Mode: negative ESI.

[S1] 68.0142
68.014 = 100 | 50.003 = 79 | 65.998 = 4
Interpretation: Likely formula C3H3NO ([M-H]-, ion C3H2NO-). (p = 0.91). Retention 112 s. Collision energy 37.
Assigned peaks: 50.003 C3N-; 68.014 precursor

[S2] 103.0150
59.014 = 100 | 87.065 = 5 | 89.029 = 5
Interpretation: Likely formula C2H4N2O3 ([M-H]-, ion C2H3N2O3-). The spectrum may be mixed. Retention 180 s. Collision energy 37.

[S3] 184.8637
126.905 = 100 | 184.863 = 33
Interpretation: Likely inorganic or metal-containing ion. (p = 0.65). Retention 21 s. Collision energy 37.

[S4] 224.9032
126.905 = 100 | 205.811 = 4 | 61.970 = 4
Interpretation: Likely inorganic or metal-containing ion. (p = 0.65). Retention 259 s. Collision energy 37.

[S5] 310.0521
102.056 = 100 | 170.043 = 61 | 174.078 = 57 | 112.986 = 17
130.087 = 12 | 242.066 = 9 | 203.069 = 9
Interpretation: Ranked ion formulas (unconfirmed): C8H12N3O10-, score 0.09. Retention 192 s. Collision energy 37.

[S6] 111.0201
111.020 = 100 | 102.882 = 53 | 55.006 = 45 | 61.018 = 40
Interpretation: Composition C4H3N2O2-; not identified further. Retention 232 s. Collision energy 37.

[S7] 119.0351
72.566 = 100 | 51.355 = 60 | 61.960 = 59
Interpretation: Composition C4H7O4-; not identified further. A better scan would help confirm this. Some main peaks are unassigned, so the spectrum may be mixed. Retention 91 s. Collision energy 37.

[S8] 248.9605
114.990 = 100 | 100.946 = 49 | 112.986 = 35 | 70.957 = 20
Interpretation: Likely inorganic or metal-containing ion. (p = 0.65). Retention 157 s. Collision energy 37.

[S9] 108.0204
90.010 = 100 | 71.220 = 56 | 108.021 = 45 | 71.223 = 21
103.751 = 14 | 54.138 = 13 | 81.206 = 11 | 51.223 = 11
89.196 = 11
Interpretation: Tentative composition C4H2N3O-. This ion alone may not settle the call. Retention 158 s. Collision energy 37.

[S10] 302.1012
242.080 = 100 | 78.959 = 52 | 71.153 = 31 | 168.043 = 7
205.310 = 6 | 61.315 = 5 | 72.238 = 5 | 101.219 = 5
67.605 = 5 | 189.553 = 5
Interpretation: Composition C9H21NO8P-; not identified further. (p = 1.00). Retention 243 s. Collision energy 37.
Structure candidates, most likely first: Glycero-3-phosphocholine, C[N+](C)(C)CCOP(=O)([O-])OCC(O)CO as [M+HCOO]- 0.28; CN(C)CCOP(=O)(O)OCC(O)CO as [M+CH3COO]- 0.09; beta-glycerylphosphocholine, C[N+](C)(C)CCOP(=O)([O-])OC(CO)CO as [M+HCOO]- 0.05; something else 0.58
Assigned peaks: 78.959 O3P-; 168.043 C4H11NO4P-; 242.080 C7H17NO6P-

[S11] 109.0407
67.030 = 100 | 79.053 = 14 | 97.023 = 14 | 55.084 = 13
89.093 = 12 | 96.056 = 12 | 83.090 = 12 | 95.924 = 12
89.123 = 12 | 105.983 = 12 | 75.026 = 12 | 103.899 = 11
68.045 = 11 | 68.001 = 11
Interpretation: Likely formula C5H6N2O ([M-H]-, ion C5H5N2O-). Some main peaks are unassigned, so the spectrum may be mixed. Retention 218 s. Collision energy 37.

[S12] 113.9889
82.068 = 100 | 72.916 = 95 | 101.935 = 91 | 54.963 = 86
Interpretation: Likely inorganic or metal-containing ion. (p = 0.65). Retention 197 s. Collision energy 37.

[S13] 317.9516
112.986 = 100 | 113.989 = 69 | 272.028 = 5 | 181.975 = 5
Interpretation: Likely inorganic or metal-containing ion. (p = 0.80). Retention 204 s. Collision energy 37.

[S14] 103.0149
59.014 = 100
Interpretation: Likely formula C2H4N2O3 ([M-H]-, ion C2H3N2O3-). The spectrum may be mixed. Retention 46 s. Collision energy 37.

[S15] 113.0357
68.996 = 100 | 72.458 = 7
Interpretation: Likely formula C4H6N2O2 ([M-H]-, ion C4H5N2O2-). Some main peaks are unassigned, so the spectrum may be mixed. The spectrum may be mixed. Retention 42 s. Collision energy 37.

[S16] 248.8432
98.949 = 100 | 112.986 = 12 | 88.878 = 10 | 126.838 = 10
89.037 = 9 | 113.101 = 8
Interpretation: Likely inorganic or metal-containing ion. (p = 0.65). Retention 82 s. Collision energy 37.

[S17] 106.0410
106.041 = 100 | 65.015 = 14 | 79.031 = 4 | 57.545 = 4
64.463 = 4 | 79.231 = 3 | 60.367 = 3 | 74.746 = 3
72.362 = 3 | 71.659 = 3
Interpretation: Composition C5H4N3-; not identified further. Retention 212 s. Collision energy 37.

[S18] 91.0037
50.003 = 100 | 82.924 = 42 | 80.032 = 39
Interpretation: Tentative composition C2H3O4-. Retention 9 s. Collision energy 37.

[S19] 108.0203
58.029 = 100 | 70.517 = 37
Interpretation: Composition C4H2N3O-; not identified further. A better scan would help confirm this. Some main peaks are unassigned, so the spectrum may be mixed. Retention 266 s. Collision energy 37.

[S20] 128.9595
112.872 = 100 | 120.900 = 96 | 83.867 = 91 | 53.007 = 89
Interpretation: Likely inorganic or metal-containing ion. (p = 0.65). Retention 246 s. Collision energy 37.

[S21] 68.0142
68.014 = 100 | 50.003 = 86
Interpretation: Likely formula C3H3NO ([M-H]-, ion C3H2NO-). (p = 0.89). Retention 189 s. Collision energy 37.
Assigned peaks: 50.003 C3N-; 68.014 precursor

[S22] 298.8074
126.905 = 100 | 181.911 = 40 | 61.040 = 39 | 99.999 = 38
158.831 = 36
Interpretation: Likely inorganic or metal-containing ion. (p = 0.65). Retention 156 s. Collision energy 37.

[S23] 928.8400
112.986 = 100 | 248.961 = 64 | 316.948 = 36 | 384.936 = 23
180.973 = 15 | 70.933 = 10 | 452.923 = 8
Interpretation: Likely salt cluster ion: C14H10O24F6Na11-. (p = 0.85). Retention 108 s. Collision energy 37.

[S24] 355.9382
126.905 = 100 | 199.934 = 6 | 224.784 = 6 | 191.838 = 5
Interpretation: Likely inorganic or metal-containing ion. (p = 0.65). Retention 131 s. Collision energy 37.

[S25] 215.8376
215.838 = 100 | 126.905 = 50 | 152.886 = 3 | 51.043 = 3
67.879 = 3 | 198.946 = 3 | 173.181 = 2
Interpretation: Likely inorganic or metal-containing ion. (p = 0.65). Retention 140 s. Collision energy 37.

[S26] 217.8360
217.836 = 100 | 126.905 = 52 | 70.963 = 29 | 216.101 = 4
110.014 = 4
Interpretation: Likely inorganic or metal-containing ion. (p = 0.65). Retention 230 s. Collision energy 37.

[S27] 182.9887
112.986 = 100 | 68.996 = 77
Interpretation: Composition C3HF6O2-; not identified further. (p = 0.99). Retention 132 s. Collision energy 37.
Assigned peaks: 68.996 CF3-; 112.986 C2F3O2-

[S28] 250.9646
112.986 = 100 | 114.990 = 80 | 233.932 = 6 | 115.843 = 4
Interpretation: Likely inorganic or metal-containing ion. (p = 0.65). Retention 105 s. Collision energy 37.

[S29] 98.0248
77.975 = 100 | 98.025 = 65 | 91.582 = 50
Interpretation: Tentative composition C4H4NO2-. This ion alone may not settle the call. Some main peaks are unassigned, so the spectrum may be mixed. Retention 74 s. Collision energy 37.

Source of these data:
Species: Mus musculus
Acquired on: Thermo Q Exactive Plus Orbitrap
Run details: genotype: GLS2 knockout; material: primary hepatocytes; treatment: 5 mM glutamine resupply after glutamine-free medium; time: 60 min after glutamine; chromatography: Other; HILICpak VT50 2D column (150 mm x 2.0 mm, 5 µm particle size, Shodex, Japan)
Study: GLS2KO vs WT mouse hepatocytes
